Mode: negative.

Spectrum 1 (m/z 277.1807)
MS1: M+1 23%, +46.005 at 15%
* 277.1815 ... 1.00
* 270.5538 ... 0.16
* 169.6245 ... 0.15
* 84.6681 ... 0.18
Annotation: Tentative composition C17H25O3-. A better scan would help confirm this. RT = 1572 s Collision energy 30.

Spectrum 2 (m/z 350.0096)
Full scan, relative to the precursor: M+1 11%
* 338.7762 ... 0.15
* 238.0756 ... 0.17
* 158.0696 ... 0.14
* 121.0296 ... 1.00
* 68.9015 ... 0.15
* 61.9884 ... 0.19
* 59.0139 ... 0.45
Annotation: Candidate ion formulas, none certain: C15H10Cl2N3O3- 0.22. RT = 1572 s Collision energy 30.

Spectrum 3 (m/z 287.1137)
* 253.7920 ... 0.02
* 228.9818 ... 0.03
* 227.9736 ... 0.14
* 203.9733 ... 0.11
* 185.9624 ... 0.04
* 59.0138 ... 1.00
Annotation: Tentative composition C13H19O7-. The spectrum may be mixed. RT = 1577 s Collision energy 30.
Fragment ions: m/z 59.0138 C2H3O2-

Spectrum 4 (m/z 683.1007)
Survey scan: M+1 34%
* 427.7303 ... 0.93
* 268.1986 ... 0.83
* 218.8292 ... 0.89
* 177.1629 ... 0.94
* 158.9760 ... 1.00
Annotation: Likely inorganic or metal-containing ion. RT = 1575 s Collision energy 30.

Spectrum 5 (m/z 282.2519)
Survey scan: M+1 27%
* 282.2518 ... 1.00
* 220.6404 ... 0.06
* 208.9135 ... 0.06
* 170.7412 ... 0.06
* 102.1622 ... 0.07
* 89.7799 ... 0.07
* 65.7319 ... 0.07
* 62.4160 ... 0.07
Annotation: Tentative composition C18H33O2-. The selected precursor is its M+1 isotope peak. RT = 1575 s Collision energy 30.

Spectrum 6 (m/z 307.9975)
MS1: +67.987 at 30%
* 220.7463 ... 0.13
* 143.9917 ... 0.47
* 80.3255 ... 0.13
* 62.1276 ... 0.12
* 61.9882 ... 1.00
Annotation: Likely salt cluster ion: C6H9NO9Na3-. A better scan would help confirm this. RT = 1577 s Collision energy 30.

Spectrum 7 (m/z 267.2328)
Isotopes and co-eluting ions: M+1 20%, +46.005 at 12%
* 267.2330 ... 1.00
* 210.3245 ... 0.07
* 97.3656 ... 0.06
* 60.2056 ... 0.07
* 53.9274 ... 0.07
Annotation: Tentative composition C17H31O2-. A better scan would help confirm this. RT = 1576 s Collision energy 30.

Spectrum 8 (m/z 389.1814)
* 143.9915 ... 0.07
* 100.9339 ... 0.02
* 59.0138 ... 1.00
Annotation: Tentative composition C18H29O9-. A better scan would help confirm this. The spectrum may be mixed. RT = 1577 s Collision energy 30.
Fragment ions: m/z 59.0138 C2H3O2-

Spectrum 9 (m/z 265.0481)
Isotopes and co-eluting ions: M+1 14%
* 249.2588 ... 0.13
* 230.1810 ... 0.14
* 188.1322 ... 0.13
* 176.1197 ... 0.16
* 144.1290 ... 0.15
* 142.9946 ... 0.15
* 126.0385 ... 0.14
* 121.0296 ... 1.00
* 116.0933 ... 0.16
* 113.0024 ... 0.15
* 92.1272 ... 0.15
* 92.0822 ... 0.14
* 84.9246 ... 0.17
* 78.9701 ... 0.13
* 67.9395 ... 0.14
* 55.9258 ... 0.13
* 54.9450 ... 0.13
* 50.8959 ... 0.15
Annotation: Candidate ion formulas, none certain: C9H14O7P- 0.23. RT = 1577 s Collision energy 30.

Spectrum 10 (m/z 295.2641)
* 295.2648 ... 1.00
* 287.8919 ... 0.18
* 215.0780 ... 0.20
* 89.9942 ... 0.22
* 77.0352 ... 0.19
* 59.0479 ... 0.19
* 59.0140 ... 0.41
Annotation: Tentative composition C19H35O2-. A better scan would help confirm this. The spectrum may be mixed. RT = 1577 s Collision energy 30.

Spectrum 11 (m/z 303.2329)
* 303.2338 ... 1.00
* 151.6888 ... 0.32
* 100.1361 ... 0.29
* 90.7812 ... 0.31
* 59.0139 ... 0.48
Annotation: Ion formula C20H31O2-; adduct and structure open. A better scan would help confirm this. The spectrum may be mixed. RT = 1575 s Collision energy 30.

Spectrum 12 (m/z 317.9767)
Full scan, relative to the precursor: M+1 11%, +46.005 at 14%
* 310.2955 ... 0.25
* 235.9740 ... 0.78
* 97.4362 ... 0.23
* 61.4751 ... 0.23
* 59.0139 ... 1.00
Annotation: Likely salt cluster ion: C6H11NO8PNaK-. A better scan would help confirm this. RT = 1573 s Collision energy 30.

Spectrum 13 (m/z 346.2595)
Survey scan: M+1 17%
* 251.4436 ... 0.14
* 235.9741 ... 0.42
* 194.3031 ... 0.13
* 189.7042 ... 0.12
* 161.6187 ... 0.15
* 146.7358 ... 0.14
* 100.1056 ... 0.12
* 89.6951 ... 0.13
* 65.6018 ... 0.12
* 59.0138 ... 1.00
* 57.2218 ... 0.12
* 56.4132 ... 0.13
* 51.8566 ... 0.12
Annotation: Ion formula C18H36NO5-; adduct and structure open. Much of the strong signal is not assigned to this ion. RT = 1576 s Collision energy 30.

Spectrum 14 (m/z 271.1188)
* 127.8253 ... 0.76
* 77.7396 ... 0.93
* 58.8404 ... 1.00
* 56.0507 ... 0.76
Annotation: Tentative composition C13H19O6-. A better scan would help confirm this. Much of the strong signal is not assigned to this ion. The spectrum may be mixed. RT = 1573 s Collision energy 30.

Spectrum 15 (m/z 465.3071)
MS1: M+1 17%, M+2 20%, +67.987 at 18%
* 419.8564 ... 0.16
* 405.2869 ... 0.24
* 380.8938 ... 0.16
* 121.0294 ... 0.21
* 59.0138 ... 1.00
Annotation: Mass differences fit C2H4O2 to 405.2869. Candidate ion formulas, none certain: C23H45O9- 0.49. RT = 1577 s Collision energy 30.

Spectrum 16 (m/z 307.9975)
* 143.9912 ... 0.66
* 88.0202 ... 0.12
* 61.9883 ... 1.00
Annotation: Likely salt cluster ion: C6H9NO9Na3-. RT = 1572 s Collision energy 30.

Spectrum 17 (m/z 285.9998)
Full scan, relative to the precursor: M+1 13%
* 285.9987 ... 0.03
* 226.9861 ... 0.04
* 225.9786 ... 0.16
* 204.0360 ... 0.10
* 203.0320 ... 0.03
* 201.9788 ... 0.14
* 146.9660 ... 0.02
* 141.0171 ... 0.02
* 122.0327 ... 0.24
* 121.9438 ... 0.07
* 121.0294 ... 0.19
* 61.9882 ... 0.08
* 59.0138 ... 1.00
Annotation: Mass differences fit C2H4O2 to 225.9786. Candidate ion formulas, none certain: C7H10Cl2N3O5- 0.34; C6H10ClN3O6P- 0.24. RT = 1571 s Collision energy 30.

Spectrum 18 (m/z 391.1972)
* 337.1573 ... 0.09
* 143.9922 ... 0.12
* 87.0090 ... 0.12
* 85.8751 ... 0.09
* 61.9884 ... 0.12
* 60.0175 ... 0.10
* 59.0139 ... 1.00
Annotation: Tentative composition C18H31O9-. A better scan would help confirm this. The spectrum may be mixed. RT = 1578 s Collision energy 30.
Fragment ions: m/z 59.0139 C2H3O2- | m/z 87.0090 C3H3O3-

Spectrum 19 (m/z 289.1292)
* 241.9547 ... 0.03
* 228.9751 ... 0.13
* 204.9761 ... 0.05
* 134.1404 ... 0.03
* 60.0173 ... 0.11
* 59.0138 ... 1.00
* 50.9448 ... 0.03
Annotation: Tentative composition C13H21O7-. A better scan would help confirm this. The spectrum may be mixed. RT = 1576 s Collision energy 30.
Fragment ions: m/z 59.0138 C2H3O2-

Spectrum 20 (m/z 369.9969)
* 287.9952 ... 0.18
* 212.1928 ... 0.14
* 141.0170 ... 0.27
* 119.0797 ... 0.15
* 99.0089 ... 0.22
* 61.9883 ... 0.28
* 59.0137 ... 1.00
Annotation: Likely magnesium adduct ion: MgC16H9NO6Cl-. The spectrum may be mixed. RT = 1577 s Collision energy 30.

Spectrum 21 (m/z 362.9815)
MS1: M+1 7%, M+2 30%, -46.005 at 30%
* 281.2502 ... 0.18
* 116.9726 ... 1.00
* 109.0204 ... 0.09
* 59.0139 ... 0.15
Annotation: Likely salt cluster ion: C8H12O8ClNa4-. RT = 1573 s Collision energy 30.

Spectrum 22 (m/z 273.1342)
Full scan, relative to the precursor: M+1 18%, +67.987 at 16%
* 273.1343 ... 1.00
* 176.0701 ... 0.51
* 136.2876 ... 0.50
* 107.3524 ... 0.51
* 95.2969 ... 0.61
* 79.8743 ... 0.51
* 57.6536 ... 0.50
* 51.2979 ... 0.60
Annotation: Tentative composition C13H21O6-. A better scan would help confirm this. Much of the strong signal is not assigned to this ion. RT = 1572 s Collision energy 30.

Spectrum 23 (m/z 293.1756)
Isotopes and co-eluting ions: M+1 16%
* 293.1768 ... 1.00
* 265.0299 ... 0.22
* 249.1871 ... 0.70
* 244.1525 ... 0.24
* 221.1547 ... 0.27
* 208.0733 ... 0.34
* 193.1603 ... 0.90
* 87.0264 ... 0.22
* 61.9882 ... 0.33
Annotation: Ion formula C17H25O4-; adduct and structure open. RT = 1571 s Collision energy 30.

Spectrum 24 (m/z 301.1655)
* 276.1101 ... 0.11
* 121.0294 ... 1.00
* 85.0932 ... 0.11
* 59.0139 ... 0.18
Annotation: Tentative composition C15H25O6-. The spectrum may be mixed. RT = 1574 s Collision energy 30.
Fragment ions: m/z 59.0139 C2H3O2- | m/z 121.0294 C7H5O2-

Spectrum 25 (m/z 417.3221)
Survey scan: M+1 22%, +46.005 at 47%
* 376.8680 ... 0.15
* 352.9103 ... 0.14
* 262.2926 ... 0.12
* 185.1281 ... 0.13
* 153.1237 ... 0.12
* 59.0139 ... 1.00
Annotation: Ion formula C23H45O6-; adduct and structure open. A better scan would help confirm this. RT = 1573 s Collision energy 30.
Fragment ions: m/z 59.0139 C2H3O2-

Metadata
Organism: Caenorhabditis elegans
Acquired on: Thermo Orbitrap ID-X Tribrid
Preparation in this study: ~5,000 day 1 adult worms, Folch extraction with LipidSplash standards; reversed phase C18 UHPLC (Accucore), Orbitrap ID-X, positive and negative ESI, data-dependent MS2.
Sample metadata: material: whole worms (day 1 adults); genotype: wild type; medium: NGM plates with OP50, 51 mM NaCl; method: negative mode lipidomics, C18; time: day 1 adult
Data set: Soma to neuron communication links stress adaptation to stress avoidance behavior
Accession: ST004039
